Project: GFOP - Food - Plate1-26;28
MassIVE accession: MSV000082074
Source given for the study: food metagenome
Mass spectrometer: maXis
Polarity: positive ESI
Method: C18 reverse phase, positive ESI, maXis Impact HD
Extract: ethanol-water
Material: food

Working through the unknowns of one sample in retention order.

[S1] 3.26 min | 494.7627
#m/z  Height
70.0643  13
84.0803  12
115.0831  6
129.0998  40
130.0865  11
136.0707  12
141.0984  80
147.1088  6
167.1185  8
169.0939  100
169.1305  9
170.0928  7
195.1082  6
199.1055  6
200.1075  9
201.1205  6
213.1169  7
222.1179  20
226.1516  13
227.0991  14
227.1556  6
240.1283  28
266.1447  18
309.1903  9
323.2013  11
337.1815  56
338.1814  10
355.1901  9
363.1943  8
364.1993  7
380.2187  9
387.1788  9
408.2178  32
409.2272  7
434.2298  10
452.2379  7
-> By mass alone: 130.0865 C6H12NO2+, 84.0803 C5H10N+, 70.0643 C4H8N+. No confident formula. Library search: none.

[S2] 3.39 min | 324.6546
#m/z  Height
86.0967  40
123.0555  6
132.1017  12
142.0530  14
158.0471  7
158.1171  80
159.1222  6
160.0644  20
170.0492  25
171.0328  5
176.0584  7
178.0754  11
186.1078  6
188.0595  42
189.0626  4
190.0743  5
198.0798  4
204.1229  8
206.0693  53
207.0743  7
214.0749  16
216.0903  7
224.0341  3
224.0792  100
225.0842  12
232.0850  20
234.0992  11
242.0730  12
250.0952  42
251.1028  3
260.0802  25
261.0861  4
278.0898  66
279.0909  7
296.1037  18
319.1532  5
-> By mass alone: 86.0967 C5H12N+. No confident formula. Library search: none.

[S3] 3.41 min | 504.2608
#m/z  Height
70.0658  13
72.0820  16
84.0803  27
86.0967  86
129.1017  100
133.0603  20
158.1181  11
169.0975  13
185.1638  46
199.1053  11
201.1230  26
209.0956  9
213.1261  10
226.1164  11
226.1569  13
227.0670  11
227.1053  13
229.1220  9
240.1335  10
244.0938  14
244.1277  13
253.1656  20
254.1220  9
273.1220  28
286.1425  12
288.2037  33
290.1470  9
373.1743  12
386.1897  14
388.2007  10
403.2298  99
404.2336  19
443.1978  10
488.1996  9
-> By mass alone: 86.0967 C5H12N+, 84.0803 C5H10N+, 70.0658 C4H8N+. No confident formula. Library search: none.

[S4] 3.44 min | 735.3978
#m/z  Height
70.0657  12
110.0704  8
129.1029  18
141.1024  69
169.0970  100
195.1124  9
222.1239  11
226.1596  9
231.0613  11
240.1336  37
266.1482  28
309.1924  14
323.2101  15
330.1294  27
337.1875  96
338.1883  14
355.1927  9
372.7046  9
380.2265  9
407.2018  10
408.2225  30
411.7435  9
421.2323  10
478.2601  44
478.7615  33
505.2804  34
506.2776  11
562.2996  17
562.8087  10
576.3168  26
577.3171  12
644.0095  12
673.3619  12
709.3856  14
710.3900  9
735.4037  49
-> By mass alone: 141.1024 C7H13N2O+, 110.0704 C5H8N3+, 70.0657 C4H8N+. No confident formula. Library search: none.

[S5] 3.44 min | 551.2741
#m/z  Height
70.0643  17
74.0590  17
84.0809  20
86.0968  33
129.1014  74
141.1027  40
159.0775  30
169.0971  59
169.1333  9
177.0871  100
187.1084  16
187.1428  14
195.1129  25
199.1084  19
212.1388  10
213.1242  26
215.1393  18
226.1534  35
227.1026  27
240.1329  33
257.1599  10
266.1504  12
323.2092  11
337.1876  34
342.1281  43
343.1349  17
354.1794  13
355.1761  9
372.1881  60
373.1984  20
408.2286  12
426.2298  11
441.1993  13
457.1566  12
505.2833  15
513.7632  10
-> By mass alone: 169.1333 C9H17N2O+, 86.0968 C5H12N+, 84.0809 C5H10N+, 74.0590 C3H8NO+, 70.0643 C4H8N+. No confident formula. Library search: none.

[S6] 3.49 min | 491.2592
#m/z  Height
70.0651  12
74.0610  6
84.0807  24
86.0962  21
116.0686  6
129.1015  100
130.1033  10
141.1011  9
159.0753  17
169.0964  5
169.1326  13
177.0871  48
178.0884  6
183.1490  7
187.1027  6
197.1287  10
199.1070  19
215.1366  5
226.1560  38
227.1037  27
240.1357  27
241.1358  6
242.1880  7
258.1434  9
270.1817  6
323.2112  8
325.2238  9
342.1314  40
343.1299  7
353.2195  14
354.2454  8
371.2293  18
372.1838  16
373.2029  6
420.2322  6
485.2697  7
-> By mass alone: 159.0753 C6H11N2O3+, 86.0962 C5H12N+, 84.0807 C5H10N+, 70.0651 C4H8N+. No confident formula. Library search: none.

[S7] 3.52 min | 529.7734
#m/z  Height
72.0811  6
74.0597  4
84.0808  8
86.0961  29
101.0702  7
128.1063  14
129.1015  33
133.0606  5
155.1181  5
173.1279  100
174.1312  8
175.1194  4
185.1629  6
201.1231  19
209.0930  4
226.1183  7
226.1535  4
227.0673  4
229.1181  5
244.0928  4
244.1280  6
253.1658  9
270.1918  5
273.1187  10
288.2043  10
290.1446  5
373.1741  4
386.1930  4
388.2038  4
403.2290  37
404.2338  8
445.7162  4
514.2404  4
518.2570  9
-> By mass alone: 101.0702 C4H9N2O+, 86.0961 C5H12N+, 84.0808 C5H10N+, 72.0811 C4H10N+. No confident formula. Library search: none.

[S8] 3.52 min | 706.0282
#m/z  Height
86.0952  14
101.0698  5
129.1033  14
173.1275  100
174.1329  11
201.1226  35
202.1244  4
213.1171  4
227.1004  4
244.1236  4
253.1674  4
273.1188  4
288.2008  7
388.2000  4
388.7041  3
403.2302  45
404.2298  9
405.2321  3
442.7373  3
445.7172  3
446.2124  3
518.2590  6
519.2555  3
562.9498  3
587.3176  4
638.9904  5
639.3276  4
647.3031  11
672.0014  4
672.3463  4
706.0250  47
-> By mass alone: 101.0698 C4H9N2O+, 86.0952 C5H12N+. No confident formula. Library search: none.

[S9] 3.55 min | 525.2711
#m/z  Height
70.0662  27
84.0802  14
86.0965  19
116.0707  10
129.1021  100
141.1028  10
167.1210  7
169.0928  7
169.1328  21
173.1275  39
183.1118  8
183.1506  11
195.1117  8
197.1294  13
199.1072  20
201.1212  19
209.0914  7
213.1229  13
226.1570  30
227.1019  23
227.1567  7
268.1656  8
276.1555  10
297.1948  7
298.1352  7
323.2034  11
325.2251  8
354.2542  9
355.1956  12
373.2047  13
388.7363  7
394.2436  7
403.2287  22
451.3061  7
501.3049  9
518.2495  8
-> By mass alone: 129.1021 C6H13N2O+, 116.0707 C5H10NO2+, 86.0965 C5H12N+, 84.0802 C5H10N+. No confident formula. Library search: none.

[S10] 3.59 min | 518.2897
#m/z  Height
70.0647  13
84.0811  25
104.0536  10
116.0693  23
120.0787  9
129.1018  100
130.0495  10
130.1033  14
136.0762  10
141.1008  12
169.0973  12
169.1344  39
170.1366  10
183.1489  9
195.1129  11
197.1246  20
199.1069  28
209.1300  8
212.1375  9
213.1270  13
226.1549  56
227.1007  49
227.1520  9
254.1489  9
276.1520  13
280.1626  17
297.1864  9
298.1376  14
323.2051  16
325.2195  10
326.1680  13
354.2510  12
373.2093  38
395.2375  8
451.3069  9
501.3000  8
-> By mass alone: 130.0495 C5H8NO3+, 116.0693 C5H10NO2+, 84.0811 C5H10N+, 70.0647 C4H8N+. No confident formula. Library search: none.

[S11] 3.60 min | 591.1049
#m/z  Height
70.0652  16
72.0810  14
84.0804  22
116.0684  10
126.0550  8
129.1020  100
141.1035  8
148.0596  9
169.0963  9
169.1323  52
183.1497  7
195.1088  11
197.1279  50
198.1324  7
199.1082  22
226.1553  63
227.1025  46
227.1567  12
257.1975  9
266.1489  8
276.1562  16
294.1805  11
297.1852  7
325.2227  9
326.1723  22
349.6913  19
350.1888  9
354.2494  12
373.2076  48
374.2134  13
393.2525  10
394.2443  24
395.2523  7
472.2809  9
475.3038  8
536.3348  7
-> By mass alone: 129.1020 C6H13N2O+, 126.0550 C6H8NO2+, 84.0804 C5H10N+, 72.0810 C4H10N+, 70.0652 C4H8N+. No confident formula. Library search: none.

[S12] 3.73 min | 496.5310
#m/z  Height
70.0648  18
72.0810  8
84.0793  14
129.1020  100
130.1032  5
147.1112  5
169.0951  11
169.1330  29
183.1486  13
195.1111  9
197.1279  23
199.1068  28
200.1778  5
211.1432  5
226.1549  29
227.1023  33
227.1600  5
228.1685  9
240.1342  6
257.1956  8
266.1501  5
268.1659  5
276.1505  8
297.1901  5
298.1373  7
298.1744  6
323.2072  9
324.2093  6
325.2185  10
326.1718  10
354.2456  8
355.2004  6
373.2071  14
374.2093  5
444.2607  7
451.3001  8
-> By mass alone: 129.1020 C6H13N2O+, 72.0810 C4H10N+, 70.0648 C4H8N+. No confident formula. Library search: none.

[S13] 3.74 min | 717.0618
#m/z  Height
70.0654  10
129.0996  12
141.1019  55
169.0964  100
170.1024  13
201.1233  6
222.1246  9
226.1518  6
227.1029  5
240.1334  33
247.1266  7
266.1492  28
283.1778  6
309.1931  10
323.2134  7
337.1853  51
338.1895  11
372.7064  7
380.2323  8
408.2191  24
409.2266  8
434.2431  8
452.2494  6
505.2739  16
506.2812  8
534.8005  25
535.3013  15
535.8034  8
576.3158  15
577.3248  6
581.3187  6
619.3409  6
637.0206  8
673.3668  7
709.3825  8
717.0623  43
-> By mass alone: 141.1019 C7H13N2O+, 70.0654 C4H8N+. No confident formula. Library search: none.

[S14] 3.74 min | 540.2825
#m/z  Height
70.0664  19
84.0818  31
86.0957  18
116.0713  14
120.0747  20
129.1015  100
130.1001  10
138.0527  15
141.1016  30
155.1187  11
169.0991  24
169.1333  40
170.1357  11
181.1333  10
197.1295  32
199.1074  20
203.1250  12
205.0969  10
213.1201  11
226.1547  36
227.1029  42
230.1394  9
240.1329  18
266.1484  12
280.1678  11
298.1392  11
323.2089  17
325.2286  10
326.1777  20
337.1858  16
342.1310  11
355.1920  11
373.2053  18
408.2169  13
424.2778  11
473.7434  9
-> By mass alone: 169.1333 C9H17N2O+, 86.0957 C5H12N+. No confident formula. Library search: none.

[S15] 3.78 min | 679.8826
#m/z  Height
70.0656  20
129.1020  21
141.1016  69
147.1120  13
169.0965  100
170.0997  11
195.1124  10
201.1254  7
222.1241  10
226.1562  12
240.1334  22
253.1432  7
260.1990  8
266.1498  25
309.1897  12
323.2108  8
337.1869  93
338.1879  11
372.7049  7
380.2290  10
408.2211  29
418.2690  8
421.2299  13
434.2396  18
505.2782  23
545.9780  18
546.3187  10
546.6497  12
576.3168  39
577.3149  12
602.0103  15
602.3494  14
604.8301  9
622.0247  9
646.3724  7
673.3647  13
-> By mass alone: 147.1120 C6H15N2O2+, 129.1020 C6H13N2O+, 70.0656 C4H8N+. No confident formula. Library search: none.

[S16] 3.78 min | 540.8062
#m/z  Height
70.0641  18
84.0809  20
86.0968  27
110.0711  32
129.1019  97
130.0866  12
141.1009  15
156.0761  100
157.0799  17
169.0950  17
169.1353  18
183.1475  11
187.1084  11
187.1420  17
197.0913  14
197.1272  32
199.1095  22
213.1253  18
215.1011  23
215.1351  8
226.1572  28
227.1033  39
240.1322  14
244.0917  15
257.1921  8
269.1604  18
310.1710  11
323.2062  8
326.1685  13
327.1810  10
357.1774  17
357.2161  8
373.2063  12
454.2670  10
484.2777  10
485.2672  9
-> By mass alone: 130.0866 C6H12NO2+, 129.1019 C6H13N2O+, 86.0968 C5H12N+, 84.0809 C5H10N+, 70.0641 C4H8N+. No confident formula. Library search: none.
